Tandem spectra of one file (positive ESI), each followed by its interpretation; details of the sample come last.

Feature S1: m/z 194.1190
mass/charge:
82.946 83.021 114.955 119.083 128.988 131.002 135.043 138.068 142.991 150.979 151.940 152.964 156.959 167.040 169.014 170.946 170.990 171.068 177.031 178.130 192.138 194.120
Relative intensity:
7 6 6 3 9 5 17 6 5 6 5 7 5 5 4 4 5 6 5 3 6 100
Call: Likely inorganic or metal-containing ion. A better scan would help confirm this. Observed at 5.2 min.

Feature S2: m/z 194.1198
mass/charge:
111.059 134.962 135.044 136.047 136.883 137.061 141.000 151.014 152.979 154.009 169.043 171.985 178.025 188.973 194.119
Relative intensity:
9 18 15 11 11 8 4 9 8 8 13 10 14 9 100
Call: Likely inorganic or metal-containing ion. A better scan would help confirm this. Observed at 5.5 min.

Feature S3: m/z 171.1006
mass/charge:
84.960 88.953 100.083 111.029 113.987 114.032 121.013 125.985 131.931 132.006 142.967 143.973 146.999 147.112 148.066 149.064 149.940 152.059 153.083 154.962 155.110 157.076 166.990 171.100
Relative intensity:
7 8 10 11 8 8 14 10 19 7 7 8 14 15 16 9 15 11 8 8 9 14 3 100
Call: Tentative composition C9H15O3+. May be an in-source fragment. Some main peaks are unassigned, so the spectrum may be mixed. Observed at 4.8 min.

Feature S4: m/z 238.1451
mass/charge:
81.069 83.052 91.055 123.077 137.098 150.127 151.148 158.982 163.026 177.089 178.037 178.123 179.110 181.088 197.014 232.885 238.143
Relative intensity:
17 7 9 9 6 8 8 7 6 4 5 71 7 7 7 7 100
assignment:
[C6H9+ (C7H11NO3 lost)] - [C7H7+ (C6H13NO3 lost)] - - [C10H16N+ (C3H4O3 lost)] [C11H19+ (C2HNO3 lost)] - - - - [C11H16NO+ (C2H4O2 lost)] - - - - [precursor]
Call: Ion C13H20NO3+, likely [M+H]+ of C13H19NO3; structure open. A better scan would help confirm this. Observed at 5.6 min.

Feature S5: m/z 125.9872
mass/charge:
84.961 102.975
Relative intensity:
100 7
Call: Likely inorganic or metal-containing ion. Observed at 5.0 min.

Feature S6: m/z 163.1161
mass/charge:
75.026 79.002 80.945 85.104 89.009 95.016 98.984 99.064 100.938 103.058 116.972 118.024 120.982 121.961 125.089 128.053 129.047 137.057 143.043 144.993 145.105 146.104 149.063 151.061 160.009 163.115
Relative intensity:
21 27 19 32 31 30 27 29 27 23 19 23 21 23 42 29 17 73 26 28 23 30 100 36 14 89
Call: Tentative composition C8H19OS+. A better scan would help confirm this. Some main peaks are unassigned, so the spectrum may be mixed. Observed at 4.7 min.

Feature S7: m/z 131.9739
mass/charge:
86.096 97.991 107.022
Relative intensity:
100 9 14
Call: Probably not a sample metabolite as such: iron adduct ion, FeC2H6NO2+. A better scan would help confirm this. Observed at 5.1 min.

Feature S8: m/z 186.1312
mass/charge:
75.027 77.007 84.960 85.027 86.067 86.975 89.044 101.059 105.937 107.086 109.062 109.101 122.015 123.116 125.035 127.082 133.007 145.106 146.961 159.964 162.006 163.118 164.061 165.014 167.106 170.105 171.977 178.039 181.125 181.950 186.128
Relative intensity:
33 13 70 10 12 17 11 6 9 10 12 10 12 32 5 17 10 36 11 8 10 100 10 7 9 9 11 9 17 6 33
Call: Unknown. Observed at 4.9 min.

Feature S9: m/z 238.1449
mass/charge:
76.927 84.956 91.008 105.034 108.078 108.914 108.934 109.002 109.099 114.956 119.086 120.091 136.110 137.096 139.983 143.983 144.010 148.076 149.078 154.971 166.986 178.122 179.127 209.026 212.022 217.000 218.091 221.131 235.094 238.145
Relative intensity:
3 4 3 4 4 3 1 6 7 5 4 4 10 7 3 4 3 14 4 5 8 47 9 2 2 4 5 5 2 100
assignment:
- - - [C7H5O+ (C6H15NO2 lost)] - - - - - - [C9H11+ (C4H9NO3 lost)] - - [C9H13O+ (C4H7NO2 lost)] - - - [C9H10NO+ (C4H10O2 lost)] - - - [C11H16NO+ (C2H4O2 lost)] - - - - - - - [precursor]
Call: Ion C13H20NO3+, likely [M+H]+ of C13H19NO3; structure open. A better scan would help confirm this. Observed at 5.6 min.

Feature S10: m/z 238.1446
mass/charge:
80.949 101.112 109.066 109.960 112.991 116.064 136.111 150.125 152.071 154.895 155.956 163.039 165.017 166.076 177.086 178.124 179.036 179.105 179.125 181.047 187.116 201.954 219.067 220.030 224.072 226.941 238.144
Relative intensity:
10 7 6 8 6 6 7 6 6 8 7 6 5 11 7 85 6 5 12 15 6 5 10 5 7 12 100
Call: Composition C13H20NO3+; not identified further. A better scan would help confirm this. Observed at 5.5 min.

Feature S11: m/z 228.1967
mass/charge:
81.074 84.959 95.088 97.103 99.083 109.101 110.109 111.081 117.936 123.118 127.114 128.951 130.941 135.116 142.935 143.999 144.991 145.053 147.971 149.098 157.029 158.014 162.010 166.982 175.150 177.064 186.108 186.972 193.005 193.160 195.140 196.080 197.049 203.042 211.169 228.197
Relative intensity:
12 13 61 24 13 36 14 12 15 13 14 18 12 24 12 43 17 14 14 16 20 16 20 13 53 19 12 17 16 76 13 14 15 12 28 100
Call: Tentative composition C13H26NO2+. Some main peaks are unassigned, so the spectrum may be mixed. Observed at 5.6 min.

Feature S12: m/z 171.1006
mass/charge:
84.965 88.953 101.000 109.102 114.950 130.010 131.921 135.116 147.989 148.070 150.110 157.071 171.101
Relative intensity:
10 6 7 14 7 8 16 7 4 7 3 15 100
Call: Tentative composition C9H15O3+. May be an in-source fragment. Observed at 4.7 min.

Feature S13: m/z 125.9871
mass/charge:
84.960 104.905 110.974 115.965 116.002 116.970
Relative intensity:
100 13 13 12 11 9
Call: Likely inorganic or metal-containing ion. Observed at 5.0 min.

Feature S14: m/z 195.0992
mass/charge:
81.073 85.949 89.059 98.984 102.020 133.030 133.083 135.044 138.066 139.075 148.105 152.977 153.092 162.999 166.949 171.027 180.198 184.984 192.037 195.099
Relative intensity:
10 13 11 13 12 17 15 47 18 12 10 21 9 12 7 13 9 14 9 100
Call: No annotation. Observed at 4.6 min.

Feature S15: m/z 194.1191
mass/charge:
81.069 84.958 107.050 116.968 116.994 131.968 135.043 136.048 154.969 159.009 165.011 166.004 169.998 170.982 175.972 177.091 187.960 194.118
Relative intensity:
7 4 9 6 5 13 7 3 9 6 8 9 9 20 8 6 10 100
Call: Likely inorganic or metal-containing ion. A better scan would help confirm this. Observed at 5.0 min.

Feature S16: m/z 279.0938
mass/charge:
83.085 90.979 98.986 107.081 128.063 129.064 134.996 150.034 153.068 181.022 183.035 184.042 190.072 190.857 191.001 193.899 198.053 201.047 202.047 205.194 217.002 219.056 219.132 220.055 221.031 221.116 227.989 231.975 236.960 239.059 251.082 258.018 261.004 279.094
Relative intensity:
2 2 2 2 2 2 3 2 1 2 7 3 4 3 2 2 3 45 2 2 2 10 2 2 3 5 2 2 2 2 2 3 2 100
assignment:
- - - - - - - - - - - - - - - - - [C12H10OP+ (C6H6 lost)] - - - - - - - - - - - - - - - [precursor]
Call: Tentatively Triphenylphosphine oxide, O=P(c1ccccc1)(c1ccccc1)c1ccccc1 (C18H15OP, [M+H]+). Class: Benzene and substituted derivatives. Observed at 5.7 min.
Candidates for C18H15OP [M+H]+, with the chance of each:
  0.61 Triphenylphosphine oxide, O=P(c1ccccc1)(c1ccccc1)c1ccccc1
  0.39 not listed

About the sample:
Source: Homo sapiens
MS platform: maXis 4G
Study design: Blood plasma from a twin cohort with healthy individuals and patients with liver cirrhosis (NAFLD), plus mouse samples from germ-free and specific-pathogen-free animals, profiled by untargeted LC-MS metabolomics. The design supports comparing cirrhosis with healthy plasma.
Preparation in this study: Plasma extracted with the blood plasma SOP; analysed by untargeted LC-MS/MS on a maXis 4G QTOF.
Clinical group: healthy
Material: blood plasma
Study: Nobel twin study blood plasma
Tags: blood, serum, twins, NAFLD, Cirrhosis
Accession: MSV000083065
